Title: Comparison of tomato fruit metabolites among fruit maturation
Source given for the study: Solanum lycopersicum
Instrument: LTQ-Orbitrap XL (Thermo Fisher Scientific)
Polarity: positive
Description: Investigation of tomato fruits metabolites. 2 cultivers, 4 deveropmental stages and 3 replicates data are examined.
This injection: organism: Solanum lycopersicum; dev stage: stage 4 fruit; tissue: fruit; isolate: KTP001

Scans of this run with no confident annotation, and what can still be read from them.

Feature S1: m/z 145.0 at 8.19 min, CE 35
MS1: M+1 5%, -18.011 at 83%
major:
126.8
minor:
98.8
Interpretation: Tentative composition C6H9O4+. The call may need more than this one scan.

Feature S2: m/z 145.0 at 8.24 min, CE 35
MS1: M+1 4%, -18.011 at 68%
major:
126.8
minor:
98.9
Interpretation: Tentative composition C6H9O4+. The call may need more than this one scan.

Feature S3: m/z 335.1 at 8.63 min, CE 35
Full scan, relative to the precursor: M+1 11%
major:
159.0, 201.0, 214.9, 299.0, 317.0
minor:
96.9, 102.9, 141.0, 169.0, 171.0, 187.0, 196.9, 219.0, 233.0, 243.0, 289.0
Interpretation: Tentative composition C14H23O9+. The call may need more than this one scan.

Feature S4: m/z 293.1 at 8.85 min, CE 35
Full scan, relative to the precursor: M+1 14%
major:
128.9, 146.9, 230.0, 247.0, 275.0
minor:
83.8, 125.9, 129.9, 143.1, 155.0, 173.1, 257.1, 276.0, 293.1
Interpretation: Tentative composition C15H21N2O4+. The call may need more than this one scan.

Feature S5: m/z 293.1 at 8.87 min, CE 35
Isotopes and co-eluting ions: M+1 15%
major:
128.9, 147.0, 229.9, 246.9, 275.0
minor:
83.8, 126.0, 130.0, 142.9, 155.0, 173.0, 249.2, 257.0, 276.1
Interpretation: Tentative composition C15H21N2O4+. The call may need more than this one scan.

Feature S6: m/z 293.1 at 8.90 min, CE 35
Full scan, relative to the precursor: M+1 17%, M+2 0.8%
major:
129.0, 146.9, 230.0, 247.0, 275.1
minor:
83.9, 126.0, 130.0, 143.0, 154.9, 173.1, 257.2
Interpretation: Tentative composition C15H21N2O4+. The call may need more than this one scan.

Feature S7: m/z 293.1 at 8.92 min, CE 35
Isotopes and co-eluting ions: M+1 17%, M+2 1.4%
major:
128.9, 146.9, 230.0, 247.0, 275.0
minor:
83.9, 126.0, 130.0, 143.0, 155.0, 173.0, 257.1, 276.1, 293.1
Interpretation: Tentative composition C15H21N2O4+. The call may need more than this one scan.

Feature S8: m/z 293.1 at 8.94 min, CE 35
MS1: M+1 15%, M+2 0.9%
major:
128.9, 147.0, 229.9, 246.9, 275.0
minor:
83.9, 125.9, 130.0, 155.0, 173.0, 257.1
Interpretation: Tentative composition C15H21N2O4+. The call may need more than this one scan.

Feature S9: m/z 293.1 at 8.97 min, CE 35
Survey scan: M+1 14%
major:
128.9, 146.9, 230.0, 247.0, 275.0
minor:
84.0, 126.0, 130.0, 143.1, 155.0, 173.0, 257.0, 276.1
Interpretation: Tentative composition C15H21N2O4+. The call may need more than this one scan.

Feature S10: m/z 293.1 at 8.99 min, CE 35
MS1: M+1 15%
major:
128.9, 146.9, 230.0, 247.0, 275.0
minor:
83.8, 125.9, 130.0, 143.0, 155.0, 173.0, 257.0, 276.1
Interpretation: Tentative composition C15H21N2O4+. The call may need more than this one scan.

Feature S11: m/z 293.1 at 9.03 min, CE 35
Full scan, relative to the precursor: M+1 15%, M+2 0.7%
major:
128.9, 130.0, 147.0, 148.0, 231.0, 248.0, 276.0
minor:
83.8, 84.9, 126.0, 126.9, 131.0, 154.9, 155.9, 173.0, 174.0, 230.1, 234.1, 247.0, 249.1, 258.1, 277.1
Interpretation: Tentative composition C15H21N2O4+. The call may need more than this one scan.

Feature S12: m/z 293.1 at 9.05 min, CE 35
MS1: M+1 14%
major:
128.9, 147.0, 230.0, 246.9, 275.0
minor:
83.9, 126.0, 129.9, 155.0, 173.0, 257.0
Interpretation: Tentative composition C15H21N2O4+. The call may need more than this one scan.

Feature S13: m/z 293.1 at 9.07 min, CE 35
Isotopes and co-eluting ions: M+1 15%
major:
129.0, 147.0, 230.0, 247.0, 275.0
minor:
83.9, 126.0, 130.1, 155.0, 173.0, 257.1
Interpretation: Tentative composition C15H21N2O4+. The call may need more than this one scan.

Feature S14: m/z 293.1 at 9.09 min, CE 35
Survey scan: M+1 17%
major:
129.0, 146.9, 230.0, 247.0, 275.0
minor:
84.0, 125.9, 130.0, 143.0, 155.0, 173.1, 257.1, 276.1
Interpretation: Tentative composition C15H21N2O4+. The call may need more than this one scan.

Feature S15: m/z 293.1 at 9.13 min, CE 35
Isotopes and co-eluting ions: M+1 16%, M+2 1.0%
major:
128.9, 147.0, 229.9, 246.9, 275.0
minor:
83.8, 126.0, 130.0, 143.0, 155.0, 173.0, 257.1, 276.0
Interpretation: Tentative composition C15H21N2O4+. The call may need more than this one scan.

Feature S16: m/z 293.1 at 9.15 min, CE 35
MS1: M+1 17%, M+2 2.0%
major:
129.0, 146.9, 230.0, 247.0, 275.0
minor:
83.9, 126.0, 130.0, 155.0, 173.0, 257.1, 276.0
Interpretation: Tentative composition C15H21N2O4+. The call may need more than this one scan.

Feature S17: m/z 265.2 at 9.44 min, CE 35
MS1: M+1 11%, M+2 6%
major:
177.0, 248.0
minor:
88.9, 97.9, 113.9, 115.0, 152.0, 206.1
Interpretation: Tentative composition C14H21N2O3+. The call may need more than this one scan.

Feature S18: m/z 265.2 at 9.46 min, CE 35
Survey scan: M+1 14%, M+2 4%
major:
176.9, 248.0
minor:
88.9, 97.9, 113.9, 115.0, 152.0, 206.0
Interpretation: Tentative composition C14H21N2O3+. The call may need more than this one scan.

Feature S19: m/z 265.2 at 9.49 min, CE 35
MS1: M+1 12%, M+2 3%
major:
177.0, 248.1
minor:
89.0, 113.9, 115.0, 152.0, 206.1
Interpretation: Tentative composition C14H21N2O3+. The call may need more than this one scan.
